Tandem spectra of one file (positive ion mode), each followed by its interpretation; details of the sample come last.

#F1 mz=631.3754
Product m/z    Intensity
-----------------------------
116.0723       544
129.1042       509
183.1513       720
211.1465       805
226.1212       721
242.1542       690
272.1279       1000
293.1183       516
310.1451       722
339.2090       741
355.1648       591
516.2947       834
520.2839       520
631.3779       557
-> No confident match or formula. Elutes at 3.2 min.

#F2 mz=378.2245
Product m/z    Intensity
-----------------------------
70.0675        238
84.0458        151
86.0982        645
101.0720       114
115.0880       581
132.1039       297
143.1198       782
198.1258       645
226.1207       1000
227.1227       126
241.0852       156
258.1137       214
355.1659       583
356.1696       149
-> Reads as calcium adduct ion (CaC15H36N3O5+). Estimated probability 0.51. Elutes at 3.5 min.

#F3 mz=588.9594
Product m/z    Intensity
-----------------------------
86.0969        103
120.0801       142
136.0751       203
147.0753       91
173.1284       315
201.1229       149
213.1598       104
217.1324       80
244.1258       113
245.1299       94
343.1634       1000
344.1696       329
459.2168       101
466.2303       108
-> By mass alone: 147.0753 C5H11N2O3+, 86.0969 C5H12N+. Elutes at 4.2 min.

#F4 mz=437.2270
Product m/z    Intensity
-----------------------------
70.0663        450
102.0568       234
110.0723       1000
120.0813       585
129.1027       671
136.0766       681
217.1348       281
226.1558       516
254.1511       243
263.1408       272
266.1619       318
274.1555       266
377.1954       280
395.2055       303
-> Candidate ion formulas, none certain: C22H33N2O7+, score 0.12. By mass alone: 136.0766 C8H10NO+, 70.0663 C4H8N+. Possible markers: 136.0766 (tyrosine immonium), 70.0663 (proline immonium). Elutes at 3.8 min.

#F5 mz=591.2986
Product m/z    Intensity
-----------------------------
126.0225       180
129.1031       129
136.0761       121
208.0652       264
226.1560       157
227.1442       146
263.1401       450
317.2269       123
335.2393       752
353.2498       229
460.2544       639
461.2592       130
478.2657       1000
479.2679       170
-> By mass alone: 136.0761 C8H10NO+. Elutes at 3.8 min.

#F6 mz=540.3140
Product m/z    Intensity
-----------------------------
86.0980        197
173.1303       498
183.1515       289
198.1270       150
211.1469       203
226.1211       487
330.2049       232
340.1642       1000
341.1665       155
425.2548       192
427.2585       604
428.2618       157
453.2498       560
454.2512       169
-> Unassigned. Elutes at 3.6 min.

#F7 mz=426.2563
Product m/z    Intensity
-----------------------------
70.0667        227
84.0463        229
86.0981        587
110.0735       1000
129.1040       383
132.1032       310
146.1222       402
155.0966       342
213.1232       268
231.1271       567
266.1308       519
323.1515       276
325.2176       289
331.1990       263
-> No confident match or formula. Elutes at 3.5 min.

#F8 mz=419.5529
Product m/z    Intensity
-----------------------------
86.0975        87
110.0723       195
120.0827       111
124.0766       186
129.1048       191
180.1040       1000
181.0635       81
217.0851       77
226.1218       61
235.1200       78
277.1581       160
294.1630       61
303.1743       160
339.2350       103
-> By mass alone: 124.0766 C7H10NO+, 86.0975 C5H12N+. Elutes at 3.5 min.

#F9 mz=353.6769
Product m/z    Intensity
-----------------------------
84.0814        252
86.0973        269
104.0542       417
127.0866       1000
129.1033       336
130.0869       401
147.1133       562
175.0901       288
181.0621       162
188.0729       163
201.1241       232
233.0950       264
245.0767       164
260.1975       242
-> By mass alone: 130.0869 C6H12NO2+, 86.0973 C5H12N+, 84.0814 C5H10N+. Possible markers: 86.0973 (leucine or isoleucine immonium), 84.0814 (lysine or pipecolate immonium). Elutes at 1.7 min.

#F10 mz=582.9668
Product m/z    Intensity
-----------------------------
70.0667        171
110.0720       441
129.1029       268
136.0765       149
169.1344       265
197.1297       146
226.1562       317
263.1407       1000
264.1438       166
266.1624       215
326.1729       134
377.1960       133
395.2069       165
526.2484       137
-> By mass alone: 169.1344 C9H17N2O+, 136.0765 C8H10NO+. Elutes at 3.8 min.

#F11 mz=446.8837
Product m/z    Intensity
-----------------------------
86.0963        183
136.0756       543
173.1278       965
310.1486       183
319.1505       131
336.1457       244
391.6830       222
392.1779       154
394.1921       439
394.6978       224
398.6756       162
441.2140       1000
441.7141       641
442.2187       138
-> By mass alone: 86.0963 C5H12N+. Possible markers: 86.0963 (leucine or isoleucine immonium). Elutes at 4.1 min.

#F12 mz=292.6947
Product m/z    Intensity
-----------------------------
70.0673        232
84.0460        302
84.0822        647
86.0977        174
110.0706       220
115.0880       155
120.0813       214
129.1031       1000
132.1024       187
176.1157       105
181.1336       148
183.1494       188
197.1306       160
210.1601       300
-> No confident match or formula. Elutes at 2.8 min.

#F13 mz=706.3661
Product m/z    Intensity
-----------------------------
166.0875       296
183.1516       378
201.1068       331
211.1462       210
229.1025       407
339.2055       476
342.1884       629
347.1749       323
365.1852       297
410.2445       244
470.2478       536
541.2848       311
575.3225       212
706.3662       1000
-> Unknown. Elutes at 3.6 min.

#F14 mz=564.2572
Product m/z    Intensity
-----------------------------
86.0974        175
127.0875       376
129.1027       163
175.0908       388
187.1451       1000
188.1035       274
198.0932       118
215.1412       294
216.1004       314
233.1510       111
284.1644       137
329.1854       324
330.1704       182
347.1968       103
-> By mass alone: 127.0875 C6H11N2O+, 86.0974 C5H12N+. Possible markers: 86.0974 (leucine or isoleucine immonium). Elutes at 2.8 min.

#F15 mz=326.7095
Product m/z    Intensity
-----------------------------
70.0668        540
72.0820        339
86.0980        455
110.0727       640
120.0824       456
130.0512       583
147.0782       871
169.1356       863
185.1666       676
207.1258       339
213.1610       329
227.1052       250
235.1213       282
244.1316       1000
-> Unknown. Elutes at 3.1 min.

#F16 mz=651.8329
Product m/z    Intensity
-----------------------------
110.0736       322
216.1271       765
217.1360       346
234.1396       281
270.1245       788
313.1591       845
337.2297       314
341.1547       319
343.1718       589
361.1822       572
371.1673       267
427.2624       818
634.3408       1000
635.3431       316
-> Not annotated. Elutes at 3.4 min.

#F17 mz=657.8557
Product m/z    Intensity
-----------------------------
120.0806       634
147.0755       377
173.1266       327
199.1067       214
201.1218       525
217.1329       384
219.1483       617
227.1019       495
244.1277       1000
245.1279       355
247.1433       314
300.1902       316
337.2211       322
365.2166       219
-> By mass alone: 147.0755 C5H11N2O3+. Elutes at 4.2 min.

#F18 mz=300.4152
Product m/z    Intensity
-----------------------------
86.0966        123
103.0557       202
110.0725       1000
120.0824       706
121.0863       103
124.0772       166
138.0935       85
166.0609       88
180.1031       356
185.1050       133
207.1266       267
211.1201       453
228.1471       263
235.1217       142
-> By mass alone: 86.0966 C5H12N+. Elutes at 3.6 min.

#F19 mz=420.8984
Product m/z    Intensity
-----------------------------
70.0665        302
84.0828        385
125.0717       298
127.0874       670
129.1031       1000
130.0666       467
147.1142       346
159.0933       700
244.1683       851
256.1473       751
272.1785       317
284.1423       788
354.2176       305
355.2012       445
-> By mass alone: 127.0874 C6H11N2O+, 125.0717 C6H9N2O+. Elutes at 3.0 min.

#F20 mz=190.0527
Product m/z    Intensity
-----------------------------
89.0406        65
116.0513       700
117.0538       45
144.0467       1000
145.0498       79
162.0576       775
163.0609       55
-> Reads as metal adduct ion. Estimated probability 0.68. Elutes at 3.4 min.

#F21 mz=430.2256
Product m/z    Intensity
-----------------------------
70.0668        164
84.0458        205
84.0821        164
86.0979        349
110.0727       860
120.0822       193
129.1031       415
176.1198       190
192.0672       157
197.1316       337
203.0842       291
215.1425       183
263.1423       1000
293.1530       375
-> Candidate ion formulas, none certain: C24H33ClN3O2+, score 0.10. Elutes at 3.2 min.

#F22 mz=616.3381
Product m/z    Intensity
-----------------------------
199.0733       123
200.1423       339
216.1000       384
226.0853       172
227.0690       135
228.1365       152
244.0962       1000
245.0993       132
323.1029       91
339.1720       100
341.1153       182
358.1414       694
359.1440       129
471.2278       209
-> Candidate ion formulas, none certain: C36H46N3O6+, score 0.18. Elutes at 3.6 min.

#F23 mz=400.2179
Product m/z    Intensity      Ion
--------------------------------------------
86.0974        104            C5H12N+
110.0727       1000
120.0821       462
162.1035       112
166.0647       245            C12H8N+
166.0871       198            C9H12NO2+
207.1253       585
211.1206       540            C12H16N2Na+
217.1106       128
228.1489       388            C14H18N3+
235.1208       495            C14H16N2Na+
286.1682       339
300.1656       136            C15H23N3NaO2+
365.2093       299
-> Best ion formula, uncertain: C20H31N3NaO4+. Another ion of the same compound would help confirm this. Estimated probability 0.72. Elutes at 3.6 min.

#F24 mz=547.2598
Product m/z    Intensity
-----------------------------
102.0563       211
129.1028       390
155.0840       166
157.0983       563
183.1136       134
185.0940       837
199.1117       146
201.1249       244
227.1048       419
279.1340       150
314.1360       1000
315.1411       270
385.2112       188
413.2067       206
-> No confident match or formula. Elutes at 2.9 min.

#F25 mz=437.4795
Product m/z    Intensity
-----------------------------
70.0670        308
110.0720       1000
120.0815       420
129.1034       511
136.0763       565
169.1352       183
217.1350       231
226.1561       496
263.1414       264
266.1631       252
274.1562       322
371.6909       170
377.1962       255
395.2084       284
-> By mass alone: 136.0763 C8H10NO+. Possible markers: 136.0763 (tyrosine immonium). Elutes at 3.8 min.

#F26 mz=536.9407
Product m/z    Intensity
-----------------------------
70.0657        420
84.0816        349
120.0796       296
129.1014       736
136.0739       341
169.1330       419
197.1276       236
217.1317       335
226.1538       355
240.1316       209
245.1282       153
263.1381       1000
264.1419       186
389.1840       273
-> By mass alone: 84.0816 C5H10N+, 70.0657 C4H8N+. Possible markers: 84.0816 (lysine or pipecolate immonium), 70.0657 (proline immonium). Elutes at 3.8 min.

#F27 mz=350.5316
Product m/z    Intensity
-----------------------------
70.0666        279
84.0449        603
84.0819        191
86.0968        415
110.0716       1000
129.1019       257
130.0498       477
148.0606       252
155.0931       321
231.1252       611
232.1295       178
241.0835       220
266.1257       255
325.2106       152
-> By mass alone: 130.0498 C5H8NO3+, 86.0968 C5H12N+, 84.0819 C5H10N+, 84.0449 C4H6NO+. Possible markers: 86.0968 (leucine or isoleucine immonium), 84.0819 (lysine or pipecolate immonium), 84.0449 (glutamate or glutamine fragment). Elutes at 2.3 min.

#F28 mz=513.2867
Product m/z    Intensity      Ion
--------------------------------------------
70.0669        57
110.0717       156            C5H8N3+
116.0718       106
120.0817       53
127.0885       50
166.0617       229            C7H8N3O2+
171.1500       290            C9H19N2O+
199.1460       259
213.1247       1000           C10H17N2O3+
214.1279       215
223.1564       89
234.1250       159
251.1525       197            C17H19N2+
263.1407       196
-> Best ion formula, uncertain: C26H37N6O5+. Estimated probability 0.80. Elutes at 2.9 min.

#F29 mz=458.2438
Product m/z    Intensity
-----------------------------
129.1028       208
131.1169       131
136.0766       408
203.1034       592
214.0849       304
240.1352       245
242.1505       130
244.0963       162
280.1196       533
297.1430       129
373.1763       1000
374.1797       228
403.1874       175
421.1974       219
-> Candidate ion formulas, none certain: C28H32N3O3+, score 0.26. By mass alone: 136.0766 C8H10NO+. Possible markers: 136.0766 (tyrosine immonium). Elutes at 2.0 min.

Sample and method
Organism or sample type: Mus musculus
MS platform: impact
Run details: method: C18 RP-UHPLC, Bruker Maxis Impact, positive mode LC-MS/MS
Keywords: GNPS, Metabolomics, mus musculus
Accession: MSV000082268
